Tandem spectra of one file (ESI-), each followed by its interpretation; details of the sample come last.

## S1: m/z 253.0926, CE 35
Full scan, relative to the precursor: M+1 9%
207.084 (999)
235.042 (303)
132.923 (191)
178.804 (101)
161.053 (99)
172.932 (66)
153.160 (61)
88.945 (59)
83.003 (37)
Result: Best ion formula, uncertain: C9H17O8-. Eluted at 14.8 min.

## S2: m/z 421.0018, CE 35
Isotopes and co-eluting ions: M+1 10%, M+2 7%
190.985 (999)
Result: Likely inorganic or metal-containing ion. Eluted at 14.8 min.

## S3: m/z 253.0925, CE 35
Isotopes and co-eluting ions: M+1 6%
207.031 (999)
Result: Best ion formula, uncertain: C9H17O8-. This scan alone may not settle the call. Much of the strong signal is not assigned to this ion. Eluted at 14.8 min.

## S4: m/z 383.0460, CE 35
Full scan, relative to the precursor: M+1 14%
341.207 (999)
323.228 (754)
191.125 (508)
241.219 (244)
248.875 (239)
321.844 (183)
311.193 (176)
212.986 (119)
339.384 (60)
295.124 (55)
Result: Best ion formula, uncertain: C12H15O14-. This ion alone may not settle the call. Much of the strong signal is not assigned to this ion. Eluted at 14.9 min.

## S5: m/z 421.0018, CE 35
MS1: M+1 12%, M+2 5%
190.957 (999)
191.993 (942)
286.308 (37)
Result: Likely inorganic or metal-containing ion. This scan alone may not settle the call. Eluted at 15.0 min.

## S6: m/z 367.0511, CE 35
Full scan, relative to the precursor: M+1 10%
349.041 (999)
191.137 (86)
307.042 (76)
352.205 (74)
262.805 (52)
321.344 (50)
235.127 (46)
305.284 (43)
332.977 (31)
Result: Mass differences fit H2O to 349.041. Candidate ion formulas, none certain: C17H11N4O4S- 0.12. Eluted at 15.0 min.

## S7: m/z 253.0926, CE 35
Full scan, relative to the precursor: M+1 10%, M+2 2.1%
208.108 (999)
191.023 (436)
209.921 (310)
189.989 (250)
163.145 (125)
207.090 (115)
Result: Best ion formula, uncertain: C9H17O8-. This scan alone may not settle the call. Much of the strong signal is not assigned to this ion. Eluted at 15.0 min.

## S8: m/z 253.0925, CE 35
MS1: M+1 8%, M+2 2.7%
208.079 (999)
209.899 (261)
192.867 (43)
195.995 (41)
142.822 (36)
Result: Best ion formula, uncertain: C9H17O8-. This scan alone may not settle the call. Much of the strong signal is not assigned to this ion. Eluted at 15.1 min.

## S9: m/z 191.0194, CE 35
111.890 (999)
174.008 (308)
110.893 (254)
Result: Best ion formula, uncertain: C6H7O7-. This scan alone may not settle the call. Much of the strong signal is not assigned to this ion. The spectrum may be mixed. Eluted at 15.1 min.

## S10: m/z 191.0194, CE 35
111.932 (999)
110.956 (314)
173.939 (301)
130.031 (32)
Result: Best ion formula, uncertain: C6H7O7-. This scan alone may not settle the call. Much of the strong signal is not assigned to this ion. The spectrum may be mixed. Eluted at 15.1 min.

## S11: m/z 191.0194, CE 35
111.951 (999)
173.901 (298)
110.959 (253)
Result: Best ion formula, uncertain: C6H7O7-. This scan alone may not settle the call. Much of the strong signal is not assigned to this ion. The spectrum may be mixed. Eluted at 15.2 min.

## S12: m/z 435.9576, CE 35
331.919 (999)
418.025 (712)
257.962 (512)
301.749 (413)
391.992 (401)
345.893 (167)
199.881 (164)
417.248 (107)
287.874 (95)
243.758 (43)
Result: Likely inorganic or metal-containing ion. Eluted at 15.2 min.

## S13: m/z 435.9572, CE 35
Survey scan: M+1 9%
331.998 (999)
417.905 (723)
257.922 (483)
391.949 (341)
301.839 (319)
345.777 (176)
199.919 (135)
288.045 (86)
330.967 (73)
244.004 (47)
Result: Likely inorganic or metal-containing ion. Eluted at 15.3 min.

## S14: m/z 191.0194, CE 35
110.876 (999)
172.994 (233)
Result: Best ion formula, uncertain: C6H7O7-. This scan alone may not settle the call. Much of the strong signal is not assigned to this ion. The spectrum may be mixed. Eluted at 15.3 min.

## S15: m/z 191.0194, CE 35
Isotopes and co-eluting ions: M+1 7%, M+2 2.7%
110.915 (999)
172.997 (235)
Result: Best ion formula, uncertain: C6H7O7-. This scan alone may not settle the call. Much of the strong signal is not assigned to this ion. Eluted at 15.4 min.

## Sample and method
Listed for the study as a whole: Petroselinum crispum, blank sample
Instrument: LTQ-FT (Thermo Fisher Scientific)
Run details: tissue: shoot; organism: Petroselinum crispum; treatment: cultivation shelf grown
Study: LC-MS analysis of parsley
Repository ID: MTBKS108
